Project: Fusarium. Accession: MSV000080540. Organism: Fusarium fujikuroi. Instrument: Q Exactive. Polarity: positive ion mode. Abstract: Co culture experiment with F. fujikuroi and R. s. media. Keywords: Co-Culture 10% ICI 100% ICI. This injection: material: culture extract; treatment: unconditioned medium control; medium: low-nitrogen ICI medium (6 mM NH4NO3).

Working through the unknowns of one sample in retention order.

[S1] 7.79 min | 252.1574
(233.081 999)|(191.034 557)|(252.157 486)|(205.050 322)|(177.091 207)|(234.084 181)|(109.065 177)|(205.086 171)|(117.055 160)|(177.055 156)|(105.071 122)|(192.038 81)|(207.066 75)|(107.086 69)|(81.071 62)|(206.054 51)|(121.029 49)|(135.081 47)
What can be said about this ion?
Ion formula C12H23NNaO3+; adduct and structure open. Another ion of the same compound would help confirm this. Some main peaks are unassigned, so the spectrum may be mixed.

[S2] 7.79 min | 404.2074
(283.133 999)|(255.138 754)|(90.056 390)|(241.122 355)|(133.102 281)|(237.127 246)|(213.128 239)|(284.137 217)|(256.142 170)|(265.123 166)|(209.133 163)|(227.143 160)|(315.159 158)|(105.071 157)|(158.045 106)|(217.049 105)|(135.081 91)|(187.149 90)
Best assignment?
Likely formula C22H29NO6 ([M+H]+, ion C22H30NO6+). Confidence 0.86.
Peak formulas, by exact mass: 90.056 = C3H8NO2+ | 105.071 = C8H9+ | 133.102 = C10H13+ | 135.081 = C9H11O+ | 158.045 = C6H8NO4+ | 187.149 = C14H19+ | 209.133 = C16H17+ | 213.128 = C15H17O+ | 217.049 = C12H9O4+ | 227.143 = C16H19O+ | 237.127 = C17H17O+ | 241.122 = C16H17O2+ | 255.138 = C17H19O2+ | 283.133 = C18H19O3+ | 315.159 = C19H23O4+

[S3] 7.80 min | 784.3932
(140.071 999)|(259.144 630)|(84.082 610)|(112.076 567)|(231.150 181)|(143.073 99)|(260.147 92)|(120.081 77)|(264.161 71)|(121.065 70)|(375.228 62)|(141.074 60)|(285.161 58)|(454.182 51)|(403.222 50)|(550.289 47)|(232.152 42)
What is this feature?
Low-mass fragments fit 120.081 C8H10N+, 84.082 C5H10N+. Possible markers: 84.082 (lysine or pipecolate immonium).

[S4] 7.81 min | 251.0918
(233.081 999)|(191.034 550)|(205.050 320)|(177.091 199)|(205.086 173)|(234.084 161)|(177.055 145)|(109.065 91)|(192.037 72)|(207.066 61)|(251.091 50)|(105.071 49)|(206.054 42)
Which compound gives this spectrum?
[M+H]+ of C13H14O5; a weak lead is COc1cc(O)c2c(=O)oc(CC(C)O)cc2c1 or something close to it. Class: Isocoumarins and derivatives. Confidence 0.52.
Structure candidates for C13H14O5 [M+H]+, most likely first: Citrinin, CC1=C2C(=COC(C)C2C)C(=O)C(C(=O)O)=C1O 0.29 | COc1cc(O)c2c(=O)oc(CC(C)O)cc2c1 0.22 | none of these 0.49
Peak formulas, by exact mass: 105.071 = C8H9+ | 109.065 = C7H9O+ | 177.055 = C10H9O3+ | 177.091 = C11H13O2+ | 191.034 = C10H7O4+ | 205.050 = C11H9O4+ | 205.086 = C12H13O3+ | 207.066 = C11H11O4+ | 233.081 = C13H13O4+ | 251.091 = C13H15O5+ (precursor)

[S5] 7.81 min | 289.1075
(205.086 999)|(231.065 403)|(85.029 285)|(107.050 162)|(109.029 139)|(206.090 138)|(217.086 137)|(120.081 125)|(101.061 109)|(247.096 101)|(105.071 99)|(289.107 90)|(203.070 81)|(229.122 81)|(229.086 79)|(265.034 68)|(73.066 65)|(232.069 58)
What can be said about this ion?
Ranked ion formulas (unconfirmed): C16H17O5+ (score 0.86, explains 83%). Top candidate: [M+H]+ of C16H16O5. If C16H17O5+: peaks explained: 247.096 C14H15O4+, 231.065 C13H11O4+, 229.086 C14H13O3+, 217.086 C13H13O3+, 205.086 C12H13O3+, 203.070 C12H11O3+, 109.029 C6H5O2+, 107.050 C7H7O+, 105.071 C8H9+, 101.061 C5H9O2+, 85.029 C4H5O2+, 73.066 C4H9O+.

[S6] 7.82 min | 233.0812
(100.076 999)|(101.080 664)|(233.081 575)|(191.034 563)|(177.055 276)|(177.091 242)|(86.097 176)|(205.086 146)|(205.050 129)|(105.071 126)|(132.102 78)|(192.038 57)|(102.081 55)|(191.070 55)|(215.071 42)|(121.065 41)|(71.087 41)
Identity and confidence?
Mass differences fit CO to 205.086, C2H4 to 205.050, C3H6 to 191.034. Low-mass fragments fit 105.071 C8H9+, 100.076 C5H10NO+, 86.097 C5H12N+. Possible markers: 86.097 (leucine or isoleucine immonium).

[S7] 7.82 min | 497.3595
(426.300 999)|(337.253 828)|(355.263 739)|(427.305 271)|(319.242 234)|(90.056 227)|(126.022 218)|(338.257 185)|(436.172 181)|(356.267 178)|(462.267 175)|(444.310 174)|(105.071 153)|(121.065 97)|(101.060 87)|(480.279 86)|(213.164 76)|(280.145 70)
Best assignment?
[M+NH4]+ of C27H45NO6; probably Ala-CA, CC(NC(=O)CCC(C)C1CCC2C3C(O)CC4CC(O)CCC4(C)C3CC(O)C12C)C(=O)O or a near isomer. Class: Steroids and steroid derivatives. Confidence 0.76.
Peak formulas, by exact mass: 90.056 = C3H8NO2+ | 101.060 = C5H9O2+ | 105.071 = C8H9+ | 121.065 = C8H9O+ | 213.164 = C16H21+ | 319.242 = C24H31+ | 337.253 = C24H33O+ | 355.263 = C24H35O2+ | 426.300 = C27H40NO3+ | 444.310 = C27H42NO4+

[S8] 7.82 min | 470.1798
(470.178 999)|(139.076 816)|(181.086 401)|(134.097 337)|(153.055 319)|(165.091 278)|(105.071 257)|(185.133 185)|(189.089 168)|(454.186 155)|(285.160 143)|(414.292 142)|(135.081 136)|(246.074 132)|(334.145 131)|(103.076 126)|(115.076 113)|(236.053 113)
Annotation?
Low-mass fragments fit 134.097 C9H12N+, 105.071 C8H9+, 103.076 C5H11O2+.

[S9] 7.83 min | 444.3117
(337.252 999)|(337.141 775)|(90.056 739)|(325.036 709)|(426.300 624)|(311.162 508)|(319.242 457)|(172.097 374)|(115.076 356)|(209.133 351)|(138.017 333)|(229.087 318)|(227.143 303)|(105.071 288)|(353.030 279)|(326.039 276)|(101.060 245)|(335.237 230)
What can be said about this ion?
Likely formula C27H45NO6 ([M+H-2H2O]+, ion C27H42NO4+). Class: Steroids and steroid derivatives. Confidence 0.75.
Peak formulas, by exact mass: 90.056 = C3H8NO2+ | 101.060 = C5H9O2+ | 105.071 = C8H9+ | 115.076 = C6H11O2+ | 172.097 = C8H14NO3+ | 209.133 = C16H17+ | 227.143 = C16H19O+ | 229.087 = C14H13O3+ | 319.242 = C24H31+ | 335.237 = C24H31O+ | 337.252 = C24H33O+ | 426.300 = C27H40NO3+

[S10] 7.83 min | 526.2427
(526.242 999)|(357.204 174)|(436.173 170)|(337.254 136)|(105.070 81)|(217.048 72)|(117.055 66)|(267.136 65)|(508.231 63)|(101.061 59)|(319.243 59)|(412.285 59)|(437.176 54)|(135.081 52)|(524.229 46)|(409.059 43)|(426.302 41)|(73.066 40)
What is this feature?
Low-mass fragments fit 117.055 C5H9O3+, 105.070 C8H9+, 101.061 C5H9O2+, 73.066 C4H9O+. Ranked ion formulas (unconfirmed): C27H37NNaO8+ (score 0.21, explains 84%).

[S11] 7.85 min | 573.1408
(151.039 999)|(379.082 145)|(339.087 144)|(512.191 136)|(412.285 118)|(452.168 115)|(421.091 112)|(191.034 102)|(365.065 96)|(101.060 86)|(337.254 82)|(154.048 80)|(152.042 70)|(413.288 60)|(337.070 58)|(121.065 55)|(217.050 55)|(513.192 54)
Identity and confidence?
Low-mass fragments fit 101.060 C5H9O2+.

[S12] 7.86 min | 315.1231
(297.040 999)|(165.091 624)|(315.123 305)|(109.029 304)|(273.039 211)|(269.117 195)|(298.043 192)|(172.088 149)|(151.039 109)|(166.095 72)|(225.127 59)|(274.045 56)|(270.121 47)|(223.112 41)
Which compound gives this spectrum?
Ion formula probably C18H19O5+. This scan alone may not settle the call.

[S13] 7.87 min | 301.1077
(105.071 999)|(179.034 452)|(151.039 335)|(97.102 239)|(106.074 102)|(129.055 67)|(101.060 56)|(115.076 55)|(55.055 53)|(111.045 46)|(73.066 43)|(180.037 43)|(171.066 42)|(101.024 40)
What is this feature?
Ranked ion formulas (unconfirmed): C17H17O5+ (score 0.72, explains 86%). Top candidate: [M+H]+ of C17H16O5. If C17H17O5+: main product ions: 179.034 C9H7O4+, 171.066 C8H11O4+, 151.039 C8H7O3+, 129.055 C6H9O3+, 115.076 C6H11O2+, 111.045 C6H7O2+, 105.071 C8H9+, 101.060 C5H9O2+, 101.024 C4H5O3+, 73.066 C4H9O+, 55.055 C4H7+.

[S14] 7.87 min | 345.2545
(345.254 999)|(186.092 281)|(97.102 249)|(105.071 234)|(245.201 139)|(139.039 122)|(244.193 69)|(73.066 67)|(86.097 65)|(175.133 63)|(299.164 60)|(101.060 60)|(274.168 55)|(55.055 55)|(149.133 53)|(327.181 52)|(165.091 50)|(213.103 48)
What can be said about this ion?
Low-mass fragments fit 149.133 C11H17+, 105.071 C8H9+, 101.060 C5H9O2+, 97.102 C7H13+, 86.097 C5H12N+, 73.066 C4H9O+, 55.055 C4H7+. Possible markers: 86.097 (leucine or isoleucine immonium). Ranked ion formulas (unconfirmed): C21H33N2O2+ (score 0.13, explains 78%).

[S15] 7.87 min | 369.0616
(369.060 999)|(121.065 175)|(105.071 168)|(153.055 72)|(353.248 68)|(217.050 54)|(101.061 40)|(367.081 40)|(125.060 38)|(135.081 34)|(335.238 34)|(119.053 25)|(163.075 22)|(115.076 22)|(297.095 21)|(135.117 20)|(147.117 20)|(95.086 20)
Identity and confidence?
Low-mass fragments fit 147.117 C11H15+, 135.117 C10H15+, 105.071 C8H9+, 101.061 C5H9O2+, 95.086 C7H11+. Ranked ion formulas (unconfirmed): C16H17O8S+ (score 0.20, explains 74%).

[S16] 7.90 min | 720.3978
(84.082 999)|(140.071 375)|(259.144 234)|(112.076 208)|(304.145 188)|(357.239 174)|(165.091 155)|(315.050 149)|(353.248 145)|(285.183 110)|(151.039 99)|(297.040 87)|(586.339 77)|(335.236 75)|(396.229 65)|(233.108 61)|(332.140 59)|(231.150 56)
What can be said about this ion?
Low-mass fragments fit 112.076 C6H10NO+, 84.082 C5H10N+. Possible markers: 84.082 (lysine or pipecolate immonium).

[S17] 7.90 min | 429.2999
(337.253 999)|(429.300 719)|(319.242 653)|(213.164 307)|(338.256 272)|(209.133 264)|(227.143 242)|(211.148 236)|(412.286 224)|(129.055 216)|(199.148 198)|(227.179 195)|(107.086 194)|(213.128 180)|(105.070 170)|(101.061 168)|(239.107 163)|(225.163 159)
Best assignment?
Likely formula C27H44O6 ([M+H-2H2O]+, ion C27H41O4+). Class: Steroids and steroid derivatives. Confidence 0.80.
Peak formulas, by exact mass: 101.061 = C5H9O2+ | 105.070 = C8H9+ | 107.086 = C8H11+ | 129.055 = C6H9O3+ | 199.148 = C15H19+ | 209.133 = C16H17+ | 211.148 = C16H19+ | 213.128 = C15H17O+ | 213.164 = C16H21+ | 225.163 = C17H21+ | 227.143 = C16H19O+ | 227.179 = C17H23+ | 319.242 = C24H31+ | 337.253 = C24H33O+ | 429.300 = C27H41O4+ (precursor)

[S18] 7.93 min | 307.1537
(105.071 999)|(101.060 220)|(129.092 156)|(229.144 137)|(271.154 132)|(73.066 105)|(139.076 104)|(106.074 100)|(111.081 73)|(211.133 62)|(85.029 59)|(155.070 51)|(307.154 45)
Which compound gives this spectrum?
Ion formula probably C17H23O5+. Confidence 0.65.
Peak formulas, by exact mass: 73.066 = C4H9O+ | 85.029 = C4H5O2+ | 101.060 = C5H9O2+ | 105.071 = C8H9+ | 111.081 = C7H11O+ | 129.092 = C7H13O2+ | 139.076 = C8H11O2+ | 155.070 = C8H11O3+ | 211.133 = C12H19O3+ | 307.154 = C17H23O5+ (precursor)

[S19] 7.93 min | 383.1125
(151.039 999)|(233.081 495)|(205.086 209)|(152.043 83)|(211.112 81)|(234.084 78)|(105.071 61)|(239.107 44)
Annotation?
Likely formula C21H18O7 ([M+H]+, ion C21H19O7+). Confidence 0.86.
Structure candidates, most likely first: mitorubrin, CC=CC1=CC2=CC(=O)C(C)(OC(=O)c3c(C)cc(O)cc3O)C(=O)C2=CO1 as [M+H]+ 0.32 | Talaraculone F, Cc1cc(O)cc(O)c1C(=O)OC1C2=COC(C=CCO)=CC2=CC(=O)C1(C)O as [M+H-H2O]+ 0.06 | Purpurquinone C, CC=CC1=CC2=CC(=O)C(C)(OC(=O)c3c(C)cc(O)cc3O)C(=O)C2(O)CO1 as [M+H-H2O]+ 0.05 | none of these 0.57
Peak formulas, by exact mass: 105.071 = C8H9+ | 151.039 = C8H7O3+ | 205.086 = C12H13O3+ | 211.112 = C15H15O+ | 233.081 = C13H13O4+ | 239.107 = C16H15O2+

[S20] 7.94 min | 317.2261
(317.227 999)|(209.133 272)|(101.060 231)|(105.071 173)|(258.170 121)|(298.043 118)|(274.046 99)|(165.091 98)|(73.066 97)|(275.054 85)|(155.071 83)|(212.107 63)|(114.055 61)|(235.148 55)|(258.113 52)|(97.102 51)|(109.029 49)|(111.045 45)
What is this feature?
Low-mass fragments fit 114.055 C5H8NO2+, 111.045 C6H7O2+, 109.029 C6H5O2+, 105.071 C8H9+, 101.060 C5H9O2+, 97.102 C7H13+, 73.066 C4H9O+.

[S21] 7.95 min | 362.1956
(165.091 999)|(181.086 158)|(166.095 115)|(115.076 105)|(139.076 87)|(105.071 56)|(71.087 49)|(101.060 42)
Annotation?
Likely formula C20H24O5 ([M+NH4]+, ion C20H28NO5+). Confidence 0.88.
Peak formulas, by exact mass: 71.087 = C5H11+ | 101.060 = C5H9O2+ | 105.071 = C8H9+ | 115.076 = C6H11O2+ | 139.076 = C8H11O2+ | 165.091 = C10H13O2+ | 181.086 = C10H13O3+

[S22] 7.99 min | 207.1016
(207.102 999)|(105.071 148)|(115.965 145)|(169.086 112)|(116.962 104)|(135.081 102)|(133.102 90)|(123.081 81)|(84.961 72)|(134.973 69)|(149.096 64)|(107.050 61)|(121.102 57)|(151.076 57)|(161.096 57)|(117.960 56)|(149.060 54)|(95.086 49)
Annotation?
Mass differences fit CH2O2 to 161.096, C2H2O3 to 133.102, C3H2O3 to 121.102. Low-mass fragments fit 133.102 C10H13+, 121.102 C9H13+, 107.050 C7H7O+, 105.071 C8H9+, 95.086 C7H11+.

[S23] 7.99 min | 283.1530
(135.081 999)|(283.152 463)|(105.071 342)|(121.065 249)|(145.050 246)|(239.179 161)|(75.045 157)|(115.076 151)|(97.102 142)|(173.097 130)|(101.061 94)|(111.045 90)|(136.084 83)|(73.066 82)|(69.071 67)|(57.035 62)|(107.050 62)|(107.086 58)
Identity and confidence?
Likely formula C15H22O5 ([M+H]+, ion C15H23O5+). Confidence 0.80.
Peak formulas, by exact mass: 57.035 = C3H5O+ | 69.071 = C5H9+ | 73.066 = C4H9O+ | 75.045 = C3H7O2+ | 97.102 = C7H13+ | 101.061 = C5H9O2+ | 105.071 = C8H9+ | 107.050 = C7H7O+ | 107.086 = C8H11+ | 111.045 = C6H7O2+ | 115.076 = C6H11O2+ | 121.065 = C8H9O+ | 135.081 = C9H11O+ | 145.050 = C6H9O4+ | 173.097 = C12H13O+ | 283.152 = C15H23O5+ (precursor)

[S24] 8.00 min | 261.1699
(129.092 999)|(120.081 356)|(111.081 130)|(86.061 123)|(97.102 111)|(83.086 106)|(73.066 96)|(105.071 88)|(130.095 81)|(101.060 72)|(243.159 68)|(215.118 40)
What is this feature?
Low-mass fragments fit 120.081 C8H10N+, 101.060 C5H9O2+, 97.102 C7H13+, 86.061 C4H8NO+, 83.086 C6H11+, 73.066 C4H9O+. Possible markers: 120.081 (phenylalanine immonium).

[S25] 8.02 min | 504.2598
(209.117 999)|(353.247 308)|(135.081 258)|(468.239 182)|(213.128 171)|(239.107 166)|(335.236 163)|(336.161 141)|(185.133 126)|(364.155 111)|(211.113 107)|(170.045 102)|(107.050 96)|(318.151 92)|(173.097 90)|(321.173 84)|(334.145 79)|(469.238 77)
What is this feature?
Mass differences fit 2 H2O to 468.239. Low-mass fragments fit 107.050 C7H7O+.
